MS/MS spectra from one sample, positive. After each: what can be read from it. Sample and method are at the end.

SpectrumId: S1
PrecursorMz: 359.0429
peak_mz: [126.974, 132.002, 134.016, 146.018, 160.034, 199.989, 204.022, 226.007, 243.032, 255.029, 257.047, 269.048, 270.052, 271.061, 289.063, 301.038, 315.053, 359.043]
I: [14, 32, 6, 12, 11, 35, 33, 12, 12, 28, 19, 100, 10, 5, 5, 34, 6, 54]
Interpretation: Tentatively Uric acid, O=c1[nH]c(=O)c2[nH]c(O)nc2[nH]1 (C5H4N4O3, [2M+Na]+). Another ion of the same compound would help confirm this. Estimated probability 0.67. tR 0.3 min.
Assigned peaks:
  269.048 C8H6N8NaO2+ loss of C2H2O4
  301.038 C8H6N8NaO4+ loss of C2H2O2
  315.053 C9H8N8NaO4+ loss of CO2
  359.043 C10H8N8NaO6+ (precursor)

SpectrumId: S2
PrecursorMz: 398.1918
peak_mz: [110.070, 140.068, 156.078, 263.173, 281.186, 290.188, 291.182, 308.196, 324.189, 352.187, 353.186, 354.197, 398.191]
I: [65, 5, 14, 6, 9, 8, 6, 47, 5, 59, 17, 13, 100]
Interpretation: Ion C18H28N3O7+, likely [M+H]+ of C18H27N3O7; structure open. Estimated probability 0.89. tR 2.9 min.
Ranked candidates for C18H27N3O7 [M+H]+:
  O=C(CCCCCCCCC(C(=O)O)C(=O)O)NC(Cc1cnc[nH]1)C(=O)O (in silico) (0.17)
  not listed (0.83)
Assigned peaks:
  110.070 C5H8N3+
  263.173 C15H23N2O2+
  281.186 C15H25N2O3+
  308.196 C16H26N3O3+ loss of C2H2O4
  324.189 C16H26N3O4+ loss of C2H2O3
  352.187 C17H26N3O5+ loss of CH2O2
  398.191 C18H28N3O7+ (precursor)

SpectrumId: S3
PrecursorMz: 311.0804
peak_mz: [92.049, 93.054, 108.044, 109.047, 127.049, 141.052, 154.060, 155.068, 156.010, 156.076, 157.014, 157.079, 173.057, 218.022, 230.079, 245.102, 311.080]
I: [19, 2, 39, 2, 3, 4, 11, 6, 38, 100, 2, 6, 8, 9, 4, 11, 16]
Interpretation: [M+H]+ of C12H14N4O4S, probably Sulfadimethoxine, COc1cc(NS(=O)(=O)c2ccc(N)cc2)nc(OC)n1. Estimated probability 0.79. tR 4.5 min.
Ranked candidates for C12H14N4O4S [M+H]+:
  Sulfadimethoxine, COc1cc(NS(=O)(=O)c2ccc(N)cc2)nc(OC)n1 (0.79)
  sulphamoprine, COc1cc(OC)nc(NS(=O)(=O)c2ccc(N)cc2)n1 (0.09)
  Sulfadoxine, COc1ncnc(NS(=O)(=O)c2ccc(N)cc2)c1OC (0.05)
  not listed (0.07)
Assigned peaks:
  92.049 C6H6N+ from *c1ccc(N)cc1
  108.044 C6H6NO+
  154.060 C6H8N3O2+ from *Nc1cc(OC)nc(OC)n1
  156.010 C6H6NO2S+ from *S(=O)(=O)c1ccc(N)cc1
  156.076 C6H10N3O2+ from *Nc1cc(OC)nc(OC)n1
  218.022 C6H8N3O4S+ from *S(=O)(=O)Nc1cc(OC)nc(OC)n1
  245.102 C12H13N4O2+ loss of H2O2S
  311.080 C12H15N4O4S+ (precursor)

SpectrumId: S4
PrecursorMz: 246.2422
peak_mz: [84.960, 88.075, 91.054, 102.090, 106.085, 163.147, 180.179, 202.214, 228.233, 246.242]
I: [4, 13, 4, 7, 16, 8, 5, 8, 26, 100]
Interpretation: The ion is C14H32NO2+. A better scan would help confirm this. tR 5.1 min.

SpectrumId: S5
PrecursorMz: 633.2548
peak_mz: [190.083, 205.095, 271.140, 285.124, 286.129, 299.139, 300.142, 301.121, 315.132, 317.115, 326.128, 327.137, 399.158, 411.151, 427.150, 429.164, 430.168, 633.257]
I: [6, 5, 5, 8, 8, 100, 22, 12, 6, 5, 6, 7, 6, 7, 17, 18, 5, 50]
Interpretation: Tentative composition C33H37N4O9+. Estimated probability 0.66. tR 5.7 min.
Assigned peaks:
  205.095 C11H13N2O2+
  315.132 C17H19N2O4+
  317.115 C21H17O3+
  326.128 C21H16N3O+
  399.158 C26H23O4+
  633.257 C33H37N4O9+ (precursor)

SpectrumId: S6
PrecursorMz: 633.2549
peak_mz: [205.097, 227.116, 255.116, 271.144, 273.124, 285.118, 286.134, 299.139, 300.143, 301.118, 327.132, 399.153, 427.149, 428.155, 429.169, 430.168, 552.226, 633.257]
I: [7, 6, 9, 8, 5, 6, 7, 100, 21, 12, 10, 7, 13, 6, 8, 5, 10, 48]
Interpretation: Tentative composition C33H37N4O9+. Estimated probability 0.66. tR 5.7 min.
Assigned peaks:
  205.097 C11H13N2O2+
  227.116 C14H15N2O+
  327.132 C18H19N2O4+
  429.169 C27H25O5+
  552.226 C29H34N3O8+ loss of C4H3NO
  633.257 C33H37N4O9+ (precursor)

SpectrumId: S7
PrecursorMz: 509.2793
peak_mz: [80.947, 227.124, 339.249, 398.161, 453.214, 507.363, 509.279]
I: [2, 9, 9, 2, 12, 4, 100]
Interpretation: Tentative composition C29H43NaO4P+. Another ion of the same compound would help confirm this. tR 8.3 min.

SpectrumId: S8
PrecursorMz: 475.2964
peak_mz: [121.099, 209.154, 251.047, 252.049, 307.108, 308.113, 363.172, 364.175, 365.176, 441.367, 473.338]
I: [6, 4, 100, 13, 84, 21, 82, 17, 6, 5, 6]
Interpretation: Ion C28H44O4P+, likely [M+H]+ of C28H43O4P; structure open. Estimated probability 0.89. tR 8.5 min.
Ranked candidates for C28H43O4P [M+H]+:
  bis(2,4-ditert-butylphenyl) hydrogen phosphate, CC(C)(C)c1ccc(OP(=O)(O)Oc2ccc(C(C)(C)C)cc2C(C)(C)C)c(C(C)(C)C)c1 (0.30)
  bis(2,6-ditert-butylphenyl) hydrogen phosphate, CC(C)(C)c1cccc(C(C)(C)C)c1OP(=O)(O)Oc1c(C(C)(C)C)cccc1C(C)(C)C (0.07)
  CC(C)(C)CC(C)(C)c1ccc(OP(=O)(O)Oc2ccc(C(C)(C)CC(C)(C)C)cc2)cc1 (0.04)
  bis(3,5-ditert-butylphenyl) hydrogen phosphate, CC(C)(C)c1cc(OP(=O)(O)Oc2cc(C(C)(C)C)cc(C(C)(C)C)c2)cc(C(C)(C)C)c1 (0.03)
  not listed (0.56)
Assigned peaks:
  121.099 C9H13+
  307.108 C16H20O4P+
  363.172 C20H28O4P+

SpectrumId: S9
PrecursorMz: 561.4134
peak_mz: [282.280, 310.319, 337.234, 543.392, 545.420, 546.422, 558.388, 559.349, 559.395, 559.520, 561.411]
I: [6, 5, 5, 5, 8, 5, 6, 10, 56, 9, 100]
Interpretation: Tentative composition C34H57O6+. A better scan would help confirm this. tR 8.7 min.

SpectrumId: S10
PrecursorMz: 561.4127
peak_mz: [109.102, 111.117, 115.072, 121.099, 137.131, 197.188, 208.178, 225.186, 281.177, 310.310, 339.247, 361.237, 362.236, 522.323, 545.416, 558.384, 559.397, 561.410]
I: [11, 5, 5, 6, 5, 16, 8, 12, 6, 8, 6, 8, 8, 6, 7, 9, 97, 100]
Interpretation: Tentative composition C34H57O6+. A better scan would help confirm this. tR 8.8 min.

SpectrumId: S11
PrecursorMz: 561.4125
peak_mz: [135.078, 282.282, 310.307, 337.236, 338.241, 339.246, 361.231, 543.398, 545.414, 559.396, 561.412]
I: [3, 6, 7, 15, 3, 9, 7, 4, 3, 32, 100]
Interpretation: Tentative composition C34H57O6+. A better scan would help confirm this. tR 8.8 min.

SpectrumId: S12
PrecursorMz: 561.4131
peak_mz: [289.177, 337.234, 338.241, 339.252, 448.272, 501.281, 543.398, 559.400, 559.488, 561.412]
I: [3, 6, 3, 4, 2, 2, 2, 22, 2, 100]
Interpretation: Tentative composition C34H57O6+. A better scan would help confirm this. tR 8.9 min.

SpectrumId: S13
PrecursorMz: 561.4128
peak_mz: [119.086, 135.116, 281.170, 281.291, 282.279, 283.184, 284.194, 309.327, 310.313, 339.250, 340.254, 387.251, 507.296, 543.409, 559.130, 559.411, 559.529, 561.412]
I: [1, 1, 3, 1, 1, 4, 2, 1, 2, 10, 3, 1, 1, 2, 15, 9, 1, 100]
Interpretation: Tentative composition C34H57O6+. A better scan would help confirm this. tR 9.0 min.

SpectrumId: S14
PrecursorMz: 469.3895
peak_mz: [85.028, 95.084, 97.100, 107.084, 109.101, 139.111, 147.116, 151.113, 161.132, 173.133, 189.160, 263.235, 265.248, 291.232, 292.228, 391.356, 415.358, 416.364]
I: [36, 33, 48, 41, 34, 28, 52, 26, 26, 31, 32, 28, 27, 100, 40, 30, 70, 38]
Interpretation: Tentative composition C28H53O5+. A better scan would help confirm this. Estimated probability 0.79. tR 9.0 min.
Ranked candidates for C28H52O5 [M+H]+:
  CC(CCCC(C)(O)CCCC(C)C(=O)O)CCCC1(C)CCC2CC(O)C(C)C(C)C2O1 (0.10)
  not listed (0.90)
Assigned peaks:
  85.028 C4H5O2+
  95.084 C7H11+
  97.100 C7H13+
  107.084 C8H11+
  109.101 C8H13+
  139.111 C9H15O+
  147.116 C11H15+
  161.132 C12H17+
  173.133 C13H17+
  263.235 C18H31O+
  391.356 C26H47O2+ loss of C2H6O3

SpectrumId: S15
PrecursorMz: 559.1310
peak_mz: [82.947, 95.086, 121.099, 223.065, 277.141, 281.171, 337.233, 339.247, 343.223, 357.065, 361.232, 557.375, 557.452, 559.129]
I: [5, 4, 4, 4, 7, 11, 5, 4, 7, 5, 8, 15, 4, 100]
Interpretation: Likely siloxane background ion. A better scan would help confirm this. Estimated probability 0.93. tR 9.0 min.

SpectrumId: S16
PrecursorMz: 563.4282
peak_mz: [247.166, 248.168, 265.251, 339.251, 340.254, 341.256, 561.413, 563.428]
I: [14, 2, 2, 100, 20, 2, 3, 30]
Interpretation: Tentative composition C32H60NaO6+. Estimated probability 0.59. tR 9.1 min.

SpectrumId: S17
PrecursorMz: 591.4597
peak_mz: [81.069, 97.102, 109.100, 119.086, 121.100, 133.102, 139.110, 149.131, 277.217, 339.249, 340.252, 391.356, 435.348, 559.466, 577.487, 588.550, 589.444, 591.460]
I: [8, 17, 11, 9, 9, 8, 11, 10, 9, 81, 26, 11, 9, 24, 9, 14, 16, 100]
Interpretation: Tentative composition C36H63O6+. Estimated probability 0.54. tR 9.5 min.
Ranked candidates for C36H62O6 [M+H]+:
  CC(CCCC(C)(C)O)C1CCC2(C)C3CC=C4C(CCC(OC5OC(CO)CC(O)C5O)C4(C)C)C3(C)CCC12C (0.10)
  not listed (0.90)
Assigned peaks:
  81.069 C6H9+
  109.100 C8H13+
  119.086 C9H11+
  121.100 C9H13+
  139.110 C9H15O+
  149.131 C11H17+
  277.217 C18H29O2+
  339.249 C20H35O4+
  391.356 C26H47O2+
  591.460 C36H63O6+ (precursor)

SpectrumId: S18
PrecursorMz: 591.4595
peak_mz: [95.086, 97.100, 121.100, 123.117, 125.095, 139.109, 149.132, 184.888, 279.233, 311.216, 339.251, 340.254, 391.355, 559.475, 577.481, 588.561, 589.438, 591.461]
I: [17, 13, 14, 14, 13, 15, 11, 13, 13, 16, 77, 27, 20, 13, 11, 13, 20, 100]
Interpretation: Tentative composition C36H63O6+. Estimated probability 0.77. tR 9.5 min.
Assigned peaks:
  95.086 C7H11+
  97.100 C7H13+
  121.100 C9H13+
  123.117 C9H15+
  125.095 C8H13O+
  149.132 C11H17+
  339.251 C20H35O4+
  391.355 C26H47O2+
  591.461 C36H63O6+ (precursor)

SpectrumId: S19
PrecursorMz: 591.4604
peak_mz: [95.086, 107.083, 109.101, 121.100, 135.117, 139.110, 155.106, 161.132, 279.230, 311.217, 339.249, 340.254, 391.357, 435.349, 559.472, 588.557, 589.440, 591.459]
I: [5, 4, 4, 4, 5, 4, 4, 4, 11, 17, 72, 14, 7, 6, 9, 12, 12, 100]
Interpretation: Tentative composition C34H64NaO6+. Estimated probability 0.65. tR 9.5 min.
Assigned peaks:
  95.086 C7H11+
  109.101 C8H13+
  121.100 C9H13+
  135.117 C10H15+
  139.110 C9H15O+
  155.106 C9H15O2+
  161.132 C12H17+
  391.357 C26H47O2+
  591.459 C34H64NaO6+ (precursor)

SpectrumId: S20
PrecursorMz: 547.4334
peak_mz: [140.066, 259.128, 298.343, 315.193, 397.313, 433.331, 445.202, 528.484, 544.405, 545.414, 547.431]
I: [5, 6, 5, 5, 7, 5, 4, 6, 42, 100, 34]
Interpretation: Tentative composition C34H59O5+. A better scan would help confirm this. Some main peaks are unassigned, so the spectrum may be mixed. tR 9.5 min.

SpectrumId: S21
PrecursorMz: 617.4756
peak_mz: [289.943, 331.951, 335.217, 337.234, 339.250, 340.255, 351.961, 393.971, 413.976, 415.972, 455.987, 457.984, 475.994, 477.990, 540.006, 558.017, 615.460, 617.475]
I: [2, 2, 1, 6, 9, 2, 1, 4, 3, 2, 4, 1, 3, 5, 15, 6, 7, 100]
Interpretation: Tentative composition C36H66NaO6+. A better scan would help confirm this. tR 9.6 min.

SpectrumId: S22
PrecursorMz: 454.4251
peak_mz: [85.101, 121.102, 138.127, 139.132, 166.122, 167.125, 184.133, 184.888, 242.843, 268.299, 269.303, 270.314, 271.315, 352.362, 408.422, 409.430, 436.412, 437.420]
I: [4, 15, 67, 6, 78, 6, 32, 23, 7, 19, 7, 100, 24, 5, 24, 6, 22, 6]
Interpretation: Tentatively 10-(octadecylamino)-10-oxodecanoic acid, CCCCCCCCCCCCCCCCCCNC(=O)CCCCCCCCC(=O)O or a related isomer (C28H55NO3, [M+H]+). Estimated probability 0.68. tR 9.8 min.
Ranked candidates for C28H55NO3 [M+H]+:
  10-(octadecylamino)-10-oxodecanoic acid, CCCCCCCCCCCCCCCCCCNC(=O)CCCCCCCCC(=O)O (0.68)
  not listed (0.32)
Assigned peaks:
  85.101 C6H13+
  138.127 C9H16N+
  166.122 C10H16NO+
  184.133 C10H18NO2+
  268.299 C18H38N+
  270.314 C18H40N+
  436.412 C28H54NO2+ loss of H2O

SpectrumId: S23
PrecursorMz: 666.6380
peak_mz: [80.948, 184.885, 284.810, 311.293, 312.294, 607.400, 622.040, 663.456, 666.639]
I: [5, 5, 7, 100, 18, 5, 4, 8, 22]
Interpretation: Likely siloxane background ion. A better scan would help confirm this. Estimated probability 0.93. tR 10.0 min.

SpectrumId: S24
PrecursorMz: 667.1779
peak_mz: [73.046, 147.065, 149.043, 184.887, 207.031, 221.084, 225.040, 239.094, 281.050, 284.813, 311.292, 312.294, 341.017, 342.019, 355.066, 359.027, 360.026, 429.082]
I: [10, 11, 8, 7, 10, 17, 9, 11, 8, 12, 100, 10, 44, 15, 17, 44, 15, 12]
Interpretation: Likely siloxane background ion. Estimated probability 0.95. tR 10.1 min.

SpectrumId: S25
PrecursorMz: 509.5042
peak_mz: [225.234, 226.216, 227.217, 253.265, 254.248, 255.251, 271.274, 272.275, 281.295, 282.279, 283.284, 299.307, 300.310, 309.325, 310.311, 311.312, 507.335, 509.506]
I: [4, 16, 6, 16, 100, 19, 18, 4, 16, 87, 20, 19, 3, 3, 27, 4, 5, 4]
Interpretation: Tentatively N-[2-(tetradecanoylamino)ethyl]hexadecanamide, CCCCCCCCCCCCCCCC(=O)NCCNC(=O)CCCCCCCCCCCCC or a related isomer (C32H64N2O2, [M+H]+). Likely class: Fatty Acyls. Estimated probability 0.50. tR 11.2 min.
Ranked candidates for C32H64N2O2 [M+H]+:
  N-[2-(tetradecanoylamino)ethyl]hexadecanamide, CCCCCCCCCCCCCCCC(=O)NCCNC(=O)CCCCCCCCCCCCC (0.50)
  not listed (0.50)
Assigned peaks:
  226.216 C14H28NO+
  254.248 C16H32NO+
  271.274 C16H35N2O+
  281.295 C18H37N2+
  282.279 C18H36NO+
  509.506 C32H65N2O2+ (precursor)

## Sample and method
Sample origin: Homo sapiens
MS platform: maXis
Preparation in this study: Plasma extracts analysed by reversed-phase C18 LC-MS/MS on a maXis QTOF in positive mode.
Material: blood plasma
Method: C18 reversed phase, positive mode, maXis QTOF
Study: ONR - Human-Plasma - QTOF
Tags: human, plasma
MassIVE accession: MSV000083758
